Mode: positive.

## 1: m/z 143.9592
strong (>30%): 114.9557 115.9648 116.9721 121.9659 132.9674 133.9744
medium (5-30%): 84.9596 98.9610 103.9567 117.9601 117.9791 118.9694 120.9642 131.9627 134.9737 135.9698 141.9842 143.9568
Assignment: Likely inorganic or metal-containing ion. Confidence 0.80. Eluted at 885 s.

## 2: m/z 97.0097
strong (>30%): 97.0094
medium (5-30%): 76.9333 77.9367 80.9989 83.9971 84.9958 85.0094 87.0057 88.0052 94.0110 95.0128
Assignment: Ion formula probably C2H3F2O2+. A better scan would help confirm this. Eluted at 883 s.

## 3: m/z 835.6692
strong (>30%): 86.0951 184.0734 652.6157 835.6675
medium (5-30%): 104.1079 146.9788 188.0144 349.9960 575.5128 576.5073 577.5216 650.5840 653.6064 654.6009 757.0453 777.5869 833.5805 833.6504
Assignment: Ion C49H92N2O6P+, likely [M+H]+ of C49H91N2O6P; structure open. Class: Sphingolipids. Confidence 0.75. Eluted at 881 s.
Peak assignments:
  m/z 835.6675 precursor
  m/z 777.5869 C45H82N2O6P+ (C4H10 lost)
  m/z 184.0734 C5H15NO4P+
  m/z 104.1079 C5H14NO+

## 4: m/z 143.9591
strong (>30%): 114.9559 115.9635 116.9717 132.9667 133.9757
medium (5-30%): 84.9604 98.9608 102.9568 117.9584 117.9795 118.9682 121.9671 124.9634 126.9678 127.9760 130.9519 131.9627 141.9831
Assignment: Likely inorganic or metal-containing ion. Confidence 0.80. Eluted at 884 s.

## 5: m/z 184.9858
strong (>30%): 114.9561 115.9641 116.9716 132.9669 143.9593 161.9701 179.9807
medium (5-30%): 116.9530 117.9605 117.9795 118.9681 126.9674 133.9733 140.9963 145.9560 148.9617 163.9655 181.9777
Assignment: Likely inorganic or metal-containing ion. Confidence 0.80. Eluted at 884 s.

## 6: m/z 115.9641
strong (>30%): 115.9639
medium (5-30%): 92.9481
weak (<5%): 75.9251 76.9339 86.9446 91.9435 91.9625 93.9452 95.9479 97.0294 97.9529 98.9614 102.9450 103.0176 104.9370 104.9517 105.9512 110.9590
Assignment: Likely inorganic or metal-containing ion. Confidence 0.80. Eluted at 884 s.

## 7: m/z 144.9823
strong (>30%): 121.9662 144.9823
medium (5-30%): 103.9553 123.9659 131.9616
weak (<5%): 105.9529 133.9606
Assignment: Likely inorganic or metal-containing ion. Confidence 0.80. Eluted at 877 s.

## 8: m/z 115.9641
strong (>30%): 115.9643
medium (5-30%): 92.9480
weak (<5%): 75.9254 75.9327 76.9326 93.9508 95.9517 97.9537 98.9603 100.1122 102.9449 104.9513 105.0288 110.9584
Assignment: Likely inorganic or metal-containing ion. Confidence 0.80. Eluted at 882 s.

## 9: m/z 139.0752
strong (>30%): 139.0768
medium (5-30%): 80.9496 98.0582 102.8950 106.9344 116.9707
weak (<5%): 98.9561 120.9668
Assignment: Ion C8H11O2+, likely [M+H]+ of C8H10O2; structure open. Eluted at 869 s.

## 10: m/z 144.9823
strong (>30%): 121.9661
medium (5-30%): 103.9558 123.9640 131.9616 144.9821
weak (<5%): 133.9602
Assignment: Ion formula probably C5H2N2NaS+. The call may need more than this one scan. Much of the strong signal is not assigned to this ion. Eluted at 880 s.

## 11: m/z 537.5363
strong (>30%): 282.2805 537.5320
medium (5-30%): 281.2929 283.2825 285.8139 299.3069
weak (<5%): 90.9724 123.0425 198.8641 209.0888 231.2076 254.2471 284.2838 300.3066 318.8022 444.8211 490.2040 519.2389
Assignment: Ion C34H69N2O2+, likely [M+H]+ of C34H68N2O2; structure open. A better scan would help confirm this. Confidence 0.77. Eluted at 868 s.
Candidates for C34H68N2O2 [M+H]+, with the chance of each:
  N-[2-(hexadecanoylamino)ethyl]hexadecanamide, CCCCCCCCCCCCCCCC(=O)NCCNC(=O)CCCCCCCCCCCCCCC: 0.25
  2-hexyl-N-[2-(2-hexyldecanoylamino)ethyl]decanamide, CCCCCCCCC(CCCCCC)C(=O)NCCNC(=O)C(CCCCCC)CCCCCCCC: 0.04
  none of these: 0.71
Peak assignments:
  m/z 537.5320 precursor
  m/z 299.3069 C18H39N2O+
  m/z 282.2805 C18H36NO+

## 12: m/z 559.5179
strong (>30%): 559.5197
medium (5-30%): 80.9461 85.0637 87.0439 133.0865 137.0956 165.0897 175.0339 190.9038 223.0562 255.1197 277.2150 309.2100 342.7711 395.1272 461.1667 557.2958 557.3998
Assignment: Ion formula probably C34H68N2NaO2+. This ion alone may not settle the call. Eluted at 867 s.

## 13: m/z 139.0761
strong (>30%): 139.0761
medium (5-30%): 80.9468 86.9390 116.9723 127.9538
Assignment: Ion formula probably C8H11O2+. Eluted at 871 s.

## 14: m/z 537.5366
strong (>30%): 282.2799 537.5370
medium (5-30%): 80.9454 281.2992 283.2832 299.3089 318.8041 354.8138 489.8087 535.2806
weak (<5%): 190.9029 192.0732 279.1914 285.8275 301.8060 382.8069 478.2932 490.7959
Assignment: Ion C34H69N2O2+, likely [M+H]+ of C34H68N2O2; structure open. Class: Fatty Acyls. Confidence 0.81. Eluted at 867 s.
Candidates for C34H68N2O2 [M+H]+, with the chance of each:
  N-[2-(hexadecanoylamino)ethyl]hexadecanamide, CCCCCCCCCCCCCCCC(=O)NCCNC(=O)CCCCCCCCCCCCCCC: 0.38
  2-hexyl-N-[2-(2-hexyldecanoylamino)ethyl]decanamide, CCCCCCCCC(CCCCCC)C(=O)NCCNC(=O)C(CCCCCC)CCCCCCCC: 0.04
  none of these: 0.58
Peak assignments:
  m/z 537.5370 precursor
  m/z 282.2799 C18H36NO+

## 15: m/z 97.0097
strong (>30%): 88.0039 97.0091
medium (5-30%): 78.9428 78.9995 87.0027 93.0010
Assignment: Ion formula C2H3F2O2+; adduct and structure open. Eluted at 882 s.

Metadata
Organism: Homo sapiens
Mass spectrometer: maXis 4G
Study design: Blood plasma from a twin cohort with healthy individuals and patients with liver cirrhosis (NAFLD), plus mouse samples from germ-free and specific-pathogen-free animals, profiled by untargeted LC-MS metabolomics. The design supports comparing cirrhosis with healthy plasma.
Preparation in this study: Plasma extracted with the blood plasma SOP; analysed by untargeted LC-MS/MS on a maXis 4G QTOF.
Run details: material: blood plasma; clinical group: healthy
Data set: Nobel twin study blood plasma
